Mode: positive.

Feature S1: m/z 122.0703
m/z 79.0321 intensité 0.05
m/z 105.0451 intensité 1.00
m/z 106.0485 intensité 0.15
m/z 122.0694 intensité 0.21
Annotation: Ion C6H8N3+, likely [M+H]+ of C6H7N3; structure open. Confidence 0.81. Retention time: 487 s.
Peaks:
- m/z 105.0451 C6H5N2+ (loss of NH3)

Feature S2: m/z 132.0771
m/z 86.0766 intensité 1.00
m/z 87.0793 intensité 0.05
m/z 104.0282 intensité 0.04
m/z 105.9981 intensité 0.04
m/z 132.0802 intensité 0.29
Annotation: Composition C4H10N3O2+; not identified further. A better scan would help confirm this. Much of the strong signal is not assigned to this ion. Retention time: 508 s.

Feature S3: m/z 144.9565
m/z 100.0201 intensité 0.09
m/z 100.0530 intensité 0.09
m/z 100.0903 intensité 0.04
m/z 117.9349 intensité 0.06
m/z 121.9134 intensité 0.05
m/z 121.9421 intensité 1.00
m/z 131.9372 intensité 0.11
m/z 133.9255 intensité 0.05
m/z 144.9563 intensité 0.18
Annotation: Reads as inorganic or metal-containing ion. Confidence 0.80. Retention time: 513 s.

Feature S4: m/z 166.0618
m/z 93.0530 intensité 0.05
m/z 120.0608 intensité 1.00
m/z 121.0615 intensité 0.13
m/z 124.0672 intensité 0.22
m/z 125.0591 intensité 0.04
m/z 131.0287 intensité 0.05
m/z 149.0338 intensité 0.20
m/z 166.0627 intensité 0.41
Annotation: Best ion formula, uncertain: C7H8N3O2+. Much of the strong signal is not assigned to this ion. Retention time: 533 s.

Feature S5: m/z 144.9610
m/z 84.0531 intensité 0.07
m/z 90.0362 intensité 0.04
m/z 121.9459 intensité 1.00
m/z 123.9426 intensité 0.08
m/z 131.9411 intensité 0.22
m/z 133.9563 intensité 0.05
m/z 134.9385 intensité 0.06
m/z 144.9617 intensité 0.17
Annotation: Reads as inorganic or metal-containing ion. Confidence 0.80. Retention time: 544 s.

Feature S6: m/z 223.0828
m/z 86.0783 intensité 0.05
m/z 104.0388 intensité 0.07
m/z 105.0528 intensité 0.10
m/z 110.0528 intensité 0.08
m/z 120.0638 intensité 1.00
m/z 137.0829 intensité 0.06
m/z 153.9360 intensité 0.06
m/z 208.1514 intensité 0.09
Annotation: Tentative formulas, best first: C9H11N4O3+ 0.16. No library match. Retention time: 558 s.

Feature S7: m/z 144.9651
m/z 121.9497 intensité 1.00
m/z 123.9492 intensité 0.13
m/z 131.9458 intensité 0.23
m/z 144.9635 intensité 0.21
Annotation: Reads as inorganic or metal-containing ion. Confidence 0.80. Retention time: 575 s.

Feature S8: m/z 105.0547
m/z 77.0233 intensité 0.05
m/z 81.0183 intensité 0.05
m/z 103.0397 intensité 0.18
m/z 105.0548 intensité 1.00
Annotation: Ion C4H9O3+, likely [M+H]+ of C4H8O3; structure open. Retention time: 579 s.

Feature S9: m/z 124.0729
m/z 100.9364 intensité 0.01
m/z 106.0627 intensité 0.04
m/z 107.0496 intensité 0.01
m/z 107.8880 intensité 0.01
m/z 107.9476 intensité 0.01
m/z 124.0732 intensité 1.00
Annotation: Best ion formula, uncertain: C5H11NNaO+. Retention time: 597 s.

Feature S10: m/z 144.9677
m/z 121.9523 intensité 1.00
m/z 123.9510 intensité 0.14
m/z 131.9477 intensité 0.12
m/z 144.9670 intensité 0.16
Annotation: Reads as inorganic or metal-containing ion. Confidence 0.80. Retention time: 599 s.

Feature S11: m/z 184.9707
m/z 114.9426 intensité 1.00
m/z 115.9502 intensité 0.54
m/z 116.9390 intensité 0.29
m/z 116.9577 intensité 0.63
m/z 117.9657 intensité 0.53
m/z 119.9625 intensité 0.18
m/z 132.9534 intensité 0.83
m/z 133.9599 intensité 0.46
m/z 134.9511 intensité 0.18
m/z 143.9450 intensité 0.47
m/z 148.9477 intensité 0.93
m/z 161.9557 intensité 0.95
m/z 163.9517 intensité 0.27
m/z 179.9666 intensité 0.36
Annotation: Reads as inorganic or metal-containing ion. Confidence 0.80. Retention time: 603 s.

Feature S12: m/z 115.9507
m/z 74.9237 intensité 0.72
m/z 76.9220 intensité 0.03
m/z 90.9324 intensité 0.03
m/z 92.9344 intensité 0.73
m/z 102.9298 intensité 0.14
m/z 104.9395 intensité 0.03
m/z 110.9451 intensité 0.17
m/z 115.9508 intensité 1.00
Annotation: Reads as inorganic or metal-containing ion. Confidence 0.80. Retention time: 603 s.

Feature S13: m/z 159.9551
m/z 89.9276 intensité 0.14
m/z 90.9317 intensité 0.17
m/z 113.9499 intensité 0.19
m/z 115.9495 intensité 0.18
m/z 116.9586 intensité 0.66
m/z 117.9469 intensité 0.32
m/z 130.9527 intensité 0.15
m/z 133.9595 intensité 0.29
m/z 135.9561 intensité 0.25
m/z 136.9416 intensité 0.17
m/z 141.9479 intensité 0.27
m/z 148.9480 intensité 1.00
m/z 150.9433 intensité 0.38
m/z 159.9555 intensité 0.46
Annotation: Precursor loses CH2O2 to 113.9499. No confident formula. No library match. Retention time: 604 s.

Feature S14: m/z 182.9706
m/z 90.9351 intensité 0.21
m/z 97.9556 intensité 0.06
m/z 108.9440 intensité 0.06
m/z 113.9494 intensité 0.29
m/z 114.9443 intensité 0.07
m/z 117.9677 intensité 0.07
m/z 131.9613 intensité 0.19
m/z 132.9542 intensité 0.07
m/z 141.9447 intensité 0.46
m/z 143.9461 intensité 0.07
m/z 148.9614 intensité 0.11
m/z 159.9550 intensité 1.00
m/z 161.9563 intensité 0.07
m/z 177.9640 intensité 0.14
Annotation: Reads as inorganic or metal-containing ion. Confidence 0.80. Retention time: 605 s.

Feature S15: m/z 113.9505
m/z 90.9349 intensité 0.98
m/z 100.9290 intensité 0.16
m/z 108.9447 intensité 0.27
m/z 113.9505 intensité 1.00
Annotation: Reads as inorganic or metal-containing ion. Confidence 0.80. Retention time: 606 s.

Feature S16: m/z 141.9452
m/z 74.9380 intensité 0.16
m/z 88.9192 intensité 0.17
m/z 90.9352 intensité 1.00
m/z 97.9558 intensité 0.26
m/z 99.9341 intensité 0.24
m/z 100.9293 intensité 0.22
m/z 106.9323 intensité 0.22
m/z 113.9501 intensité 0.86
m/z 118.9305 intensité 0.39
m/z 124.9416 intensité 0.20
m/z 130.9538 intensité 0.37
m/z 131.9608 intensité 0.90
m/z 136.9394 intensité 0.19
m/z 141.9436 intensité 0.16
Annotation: Best ion formula, uncertain: C2H2Cl2NO2+. Much of the strong signal is not assigned to this ion. Retention time: 607 s.

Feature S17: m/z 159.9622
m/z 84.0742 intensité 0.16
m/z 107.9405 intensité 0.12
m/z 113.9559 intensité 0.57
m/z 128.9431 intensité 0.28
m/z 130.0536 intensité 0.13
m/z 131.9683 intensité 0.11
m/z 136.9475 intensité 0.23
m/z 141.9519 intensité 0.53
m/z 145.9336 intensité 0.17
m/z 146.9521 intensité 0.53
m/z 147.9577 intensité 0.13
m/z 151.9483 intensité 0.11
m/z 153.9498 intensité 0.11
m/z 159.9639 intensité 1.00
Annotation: Precursor loses H2O to 141.9519, CH2O2 to 113.9559. No confident formula. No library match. Retention time: 650 s.

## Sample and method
Mass spectrometer: maXis
Run type: blank
Method: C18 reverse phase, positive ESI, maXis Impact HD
Project: HMP cultures full set
